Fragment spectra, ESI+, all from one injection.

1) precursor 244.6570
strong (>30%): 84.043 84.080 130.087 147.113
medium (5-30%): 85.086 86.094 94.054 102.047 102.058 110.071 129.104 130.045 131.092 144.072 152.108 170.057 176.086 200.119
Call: No annotation. RT = 132 s

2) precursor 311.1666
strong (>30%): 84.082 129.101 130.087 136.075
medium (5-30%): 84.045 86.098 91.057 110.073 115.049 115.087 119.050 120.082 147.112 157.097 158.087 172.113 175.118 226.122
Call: Low-mass fragments fit 84.082 C5H10N+, 84.045 C4H6NO+. Commonly read as 84.082 (lysine or pipecolate immonium), 84.045 (glutamate or glutamine fragment), though other structures fit. RT = 150 s

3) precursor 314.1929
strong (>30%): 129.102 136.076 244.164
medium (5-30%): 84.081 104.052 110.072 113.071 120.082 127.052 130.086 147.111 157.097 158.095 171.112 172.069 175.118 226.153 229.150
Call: Low-mass fragments fit 147.111 C6H15N2O2+, 113.071 C5H9N2O+, 84.081 C5H10N+. Commonly read as 84.081 (lysine or pipecolate immonium), though other structures fit. RT = 152 s

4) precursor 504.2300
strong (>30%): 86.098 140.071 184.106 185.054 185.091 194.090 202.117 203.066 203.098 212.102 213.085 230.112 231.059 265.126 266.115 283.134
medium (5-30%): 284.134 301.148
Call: Mass differences fit C8H13NO5 to 301.148. Low-mass fragments fit 140.071 C7H10NO2+. RT = 154 s

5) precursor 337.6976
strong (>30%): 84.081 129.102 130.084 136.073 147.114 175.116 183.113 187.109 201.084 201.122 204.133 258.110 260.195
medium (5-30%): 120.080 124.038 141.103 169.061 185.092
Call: Low-mass fragments fit 84.081 C5H10N+. Commonly read as 84.081 (lysine or pipecolate immonium), though other structures fit. RT = 161 s

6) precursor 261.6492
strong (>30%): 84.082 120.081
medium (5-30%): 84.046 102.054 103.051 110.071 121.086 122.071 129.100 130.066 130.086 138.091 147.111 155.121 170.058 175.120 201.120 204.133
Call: No confident match or formula. RT = 173 s

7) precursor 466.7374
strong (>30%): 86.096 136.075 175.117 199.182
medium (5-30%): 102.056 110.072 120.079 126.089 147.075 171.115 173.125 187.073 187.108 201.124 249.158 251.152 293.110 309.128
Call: Low-mass fragments fit 147.075 C5H11N2O3+, 102.056 C4H8NO2+, 86.096 C5H12N+. Commonly read as 86.096 (leucine or isoleucine immonium), though other structures fit. RT = 173 s

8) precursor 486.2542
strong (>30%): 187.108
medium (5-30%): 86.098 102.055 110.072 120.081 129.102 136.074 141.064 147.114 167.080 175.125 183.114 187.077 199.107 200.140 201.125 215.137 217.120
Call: Low-mass fragments fit 102.055 C4H8NO2+. RT = 176 s

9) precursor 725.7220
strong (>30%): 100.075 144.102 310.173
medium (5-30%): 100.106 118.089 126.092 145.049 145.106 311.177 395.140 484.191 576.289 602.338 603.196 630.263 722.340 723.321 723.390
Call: Low-mass fragments fit 144.102 C7H14NO2+, 126.092 C7H12NO+. RT = 177 s

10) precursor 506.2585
strong (>30%): 136.074 183.111 228.134 [C10H18N3O3+] 229.118 [C10H17N2O4+] 233.126
medium (5-30%): 101.072 110.070 [C5H8N3+] 120.080 147.111 173.124 181.097 [C9H13N2O2+] 184.072 [C7H10N3O3+] 230.135 234.129 240.132 246.145 [C10H20N3O4+] 261.120 [C9H17N4O5+] 262.127
Call: Likely formula C24H35N5O7 ([M+H]+, ion C24H36N5O7+). This scan alone may not settle the call. RT = 183 s.
Possible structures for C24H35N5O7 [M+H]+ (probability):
- CC(C)C(NC(=O)C(CCC(N)=O)NC(=O)C(Cc1ccc(O)cc1)NC(=O)C1CCCN1)C(=O)O (in silico): 16%
- not listed: 84%

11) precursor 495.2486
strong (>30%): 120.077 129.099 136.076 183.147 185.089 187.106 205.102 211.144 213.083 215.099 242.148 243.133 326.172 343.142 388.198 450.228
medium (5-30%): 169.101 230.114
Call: Mass differences fit CH3NO to 450.228. Low-mass fragments fit 169.101 C13H13+. RT = 184 s

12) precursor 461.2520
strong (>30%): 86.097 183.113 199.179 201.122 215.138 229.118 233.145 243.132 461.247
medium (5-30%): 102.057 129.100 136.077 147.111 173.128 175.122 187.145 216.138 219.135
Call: Low-mass fragments fit 86.097 C5H12N+. Commonly read as 86.097 (leucine or isoleucine immonium), though other structures fit. RT = 195 s

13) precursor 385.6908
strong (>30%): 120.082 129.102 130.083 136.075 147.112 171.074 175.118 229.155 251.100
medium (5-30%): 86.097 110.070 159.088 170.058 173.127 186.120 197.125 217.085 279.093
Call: Low-mass fragments fit 147.112 C6H15N2O2+, 86.097 C5H12N+. Commonly read as 86.097 (leucine or isoleucine immonium), though other structures fit. RT = 197 s

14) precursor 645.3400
strong (>30%): 157.132 [C8H17N2O+] 169.098 [C8H13N2O2+] 175.118 [C6H15N4O2+] 185.125 186.087 [C7H12N3O3+] 186.123 [C8H16N3O2+] 201.085 214.116 [C7H14N6O2+•] 215.115 215.136 232.141 [C8H18N5O3+] 243.132 314.169 316.115
medium (5-30%): 158.090 197.126 [C8H15N5O+•] 245.072 315.171
Call: Best ion formula, uncertain: C28H49N6O11+. This scan alone may not settle the call. RT = 202 s

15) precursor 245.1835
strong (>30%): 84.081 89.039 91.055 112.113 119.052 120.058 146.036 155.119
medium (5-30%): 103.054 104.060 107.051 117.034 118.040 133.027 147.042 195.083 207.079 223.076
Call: Best ion formula, uncertain: C12H25N2O3+. The call may need more than this one scan. Much of the strong signal is not assigned to this ion. RT = 207 s

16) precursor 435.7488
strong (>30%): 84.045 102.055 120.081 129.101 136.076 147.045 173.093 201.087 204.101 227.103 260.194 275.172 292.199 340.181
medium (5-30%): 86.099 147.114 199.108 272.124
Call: Low-mass fragments fit 102.055 C4H8NO2+, 84.045 C4H6NO+. Commonly read as 84.045 (glutamate or glutamine fragment), though other structures fit. RT = 220 s

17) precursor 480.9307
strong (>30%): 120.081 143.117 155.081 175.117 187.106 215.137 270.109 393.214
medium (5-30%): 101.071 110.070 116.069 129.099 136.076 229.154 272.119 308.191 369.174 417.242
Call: Low-mass fragments fit 136.076 C8H10NO+, 116.069 C5H10NO2+, 101.071 C4H9N2O+. Commonly read as 136.076 (tyrosine immonium), though other structures fit. RT = 221 s

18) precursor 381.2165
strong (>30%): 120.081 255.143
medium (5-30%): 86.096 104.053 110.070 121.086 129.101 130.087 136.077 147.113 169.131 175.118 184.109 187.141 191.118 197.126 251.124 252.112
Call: Low-mass fragments fit 130.087 C6H12NO2+, 86.096 C5H12N+. RT = 223 s

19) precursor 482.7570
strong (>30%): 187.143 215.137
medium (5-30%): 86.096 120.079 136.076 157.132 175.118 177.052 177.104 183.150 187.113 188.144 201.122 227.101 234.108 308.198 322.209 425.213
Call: Low-mass fragments fit 86.096 C5H12N+. RT = 226 s

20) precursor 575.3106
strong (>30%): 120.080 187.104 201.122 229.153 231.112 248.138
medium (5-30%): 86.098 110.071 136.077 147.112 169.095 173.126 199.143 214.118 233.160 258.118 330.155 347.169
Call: Low-mass fragments fit 147.112 C6H15N2O2+. RT = 226 s

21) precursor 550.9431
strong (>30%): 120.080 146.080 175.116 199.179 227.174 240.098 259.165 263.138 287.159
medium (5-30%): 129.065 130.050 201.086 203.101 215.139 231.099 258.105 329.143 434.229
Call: Low-mass fragments fit 146.080 C6H12NO3+, 130.050 C5H8NO3+, 129.065 C5H9N2O2+. RT = 233 s

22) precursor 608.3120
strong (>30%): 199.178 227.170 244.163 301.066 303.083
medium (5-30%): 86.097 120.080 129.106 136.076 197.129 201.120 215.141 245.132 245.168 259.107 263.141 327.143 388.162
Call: Low-mass fragments fit 86.097 C5H12N+. Commonly read as 86.097 (leucine or isoleucine immonium), though other structures fit. RT = 233 s

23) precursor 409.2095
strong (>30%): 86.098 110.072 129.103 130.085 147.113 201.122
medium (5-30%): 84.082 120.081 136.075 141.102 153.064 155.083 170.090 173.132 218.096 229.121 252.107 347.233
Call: Low-mass fragments fit 173.132 C13H17+, 129.103 C6H13N2O+. RT = 234 s

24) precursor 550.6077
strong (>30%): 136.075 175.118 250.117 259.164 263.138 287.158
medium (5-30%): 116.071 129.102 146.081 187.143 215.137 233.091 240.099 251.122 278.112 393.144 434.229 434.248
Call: Low-mass fragments fit 146.081 C6H12NO3+, 116.071 C5H10NO2+. RT = 235 s

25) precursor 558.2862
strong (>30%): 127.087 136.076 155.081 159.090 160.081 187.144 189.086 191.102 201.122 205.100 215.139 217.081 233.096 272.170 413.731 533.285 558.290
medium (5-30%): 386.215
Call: Low-mass fragments fit 136.076 C8H10NO+. Commonly read as 136.076 (tyrosine immonium), though other structures fit. RT = 236 s

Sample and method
Organism or sample type: Mus musculus
Mass spectrometer: maXis
Health: healthy
Method: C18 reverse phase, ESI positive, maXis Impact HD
Treatment: gavage of Tyrosocholic acid
Extract: methanol-water (7:3)
Background: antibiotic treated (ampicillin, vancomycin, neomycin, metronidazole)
Material: ileum
Study: Antibiotic Mice All Tissue
Tags: Antibiotics, Bile Acids, Mice tissue
